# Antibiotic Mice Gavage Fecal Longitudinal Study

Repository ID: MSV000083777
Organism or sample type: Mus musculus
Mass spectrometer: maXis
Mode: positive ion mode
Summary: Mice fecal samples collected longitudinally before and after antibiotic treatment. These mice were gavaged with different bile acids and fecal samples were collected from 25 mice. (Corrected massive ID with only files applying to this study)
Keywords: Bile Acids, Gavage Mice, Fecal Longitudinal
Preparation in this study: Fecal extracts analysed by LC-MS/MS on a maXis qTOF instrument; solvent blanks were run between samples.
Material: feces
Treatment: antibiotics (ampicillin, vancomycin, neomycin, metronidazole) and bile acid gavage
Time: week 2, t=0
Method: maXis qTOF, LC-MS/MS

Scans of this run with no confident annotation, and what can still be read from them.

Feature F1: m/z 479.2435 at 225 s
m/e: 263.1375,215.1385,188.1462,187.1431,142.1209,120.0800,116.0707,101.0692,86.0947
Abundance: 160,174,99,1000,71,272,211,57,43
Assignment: Low-mass fragments fit 120.0800 C8H10N+, 116.0707 C5H10NO2+. Possible markers: 120.0800 (phenylalanine immonium).

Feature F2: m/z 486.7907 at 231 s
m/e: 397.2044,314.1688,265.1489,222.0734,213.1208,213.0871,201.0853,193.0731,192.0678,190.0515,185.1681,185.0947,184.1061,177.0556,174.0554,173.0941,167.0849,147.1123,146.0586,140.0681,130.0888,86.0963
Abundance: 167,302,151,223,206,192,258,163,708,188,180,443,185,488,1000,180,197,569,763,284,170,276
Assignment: Low-mass fragments fit 147.1123 C6H15N2O2+, 86.0963 C5H12N+. Possible markers: 86.0963 (leucine or isoleucine immonium).

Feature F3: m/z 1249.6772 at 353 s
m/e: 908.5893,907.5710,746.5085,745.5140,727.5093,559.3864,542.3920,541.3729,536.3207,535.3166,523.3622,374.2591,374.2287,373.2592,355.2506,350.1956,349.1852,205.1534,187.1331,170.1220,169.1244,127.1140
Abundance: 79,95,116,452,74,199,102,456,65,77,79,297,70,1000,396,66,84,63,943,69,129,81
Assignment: Likely formula C58H104O28 ([M+H]+, ion C58H105O28+). Confidence 0.72.
Ranked candidates for C58H104O28 [M+H]+: CCCCCC(CC(O)CC(=O)OC(CCCCC)CC(CC(=O)OC(CCCCC)CC(CC(=O)O)OC1OC(CO)C(O)C(O)C1O)OC1OC(CO)C(O)C(O)C1O)OC(=O)CC(O)CC(CCCCC)OC1OC(CO)C(O)C(O)C1O: 39%; CCCCCC(O)CC(O)CC(=O)OC(CCCCC)CC(CC(=O)OC(CCCCC)CC(CC(=O)OC(CCCCC)CC(CC(=O)O)OC1OC(CO)C(O)C(O)C1O)OC1OC(CO)C(O)C(O)C1O)OC1OC(CO)C(O)C(O)C1O: 8%; other: 53%
Annotated peaks: 187.1331: C10H19O3+; 349.1852: C16H29O8+; 373.2592: C20H37O6+; 374.2591: C27H34O+•

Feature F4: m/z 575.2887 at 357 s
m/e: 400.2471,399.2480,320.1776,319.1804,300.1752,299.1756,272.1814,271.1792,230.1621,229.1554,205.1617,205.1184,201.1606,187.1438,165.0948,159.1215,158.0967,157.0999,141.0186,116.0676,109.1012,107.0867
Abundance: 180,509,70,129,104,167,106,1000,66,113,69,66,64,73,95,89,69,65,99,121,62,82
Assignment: Low-mass fragments fit 158.0967 C11H12N+, 141.0186 C6H5O4+, 109.1012 C8H13+.

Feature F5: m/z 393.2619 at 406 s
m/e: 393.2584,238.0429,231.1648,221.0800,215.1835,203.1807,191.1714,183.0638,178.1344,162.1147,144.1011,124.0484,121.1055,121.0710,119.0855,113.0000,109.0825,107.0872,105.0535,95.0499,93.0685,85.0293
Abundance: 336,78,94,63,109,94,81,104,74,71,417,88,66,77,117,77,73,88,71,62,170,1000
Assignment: Low-mass fragments fit 119.0855 C9H11+, 95.0499 C6H7O+, 85.0293 C4H5O2+.

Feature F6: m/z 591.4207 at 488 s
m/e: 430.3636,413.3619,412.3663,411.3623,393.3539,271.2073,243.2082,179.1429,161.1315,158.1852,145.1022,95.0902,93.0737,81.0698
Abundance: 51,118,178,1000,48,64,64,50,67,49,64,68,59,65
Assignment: Likely formula C35H58O7 ([M+H]+, ion C35H59O7+). Confidence 0.81.
Ranked candidates for C35H58O7 [M+H]+: CCC(CCC(C)C1CCC2C3C(=O)C=C4CC(OC5OC(CO)C(O)C(O)C5O)CCC4(C)C3CCC12C)C(C)C: 13%; other: 87%
Annotated peaks: 81.0698: C6H9+; 161.1315: C12H17+; 179.1429: C12H19O+; 411.3623: C29H47O+; 413.3619: C25H49O4+
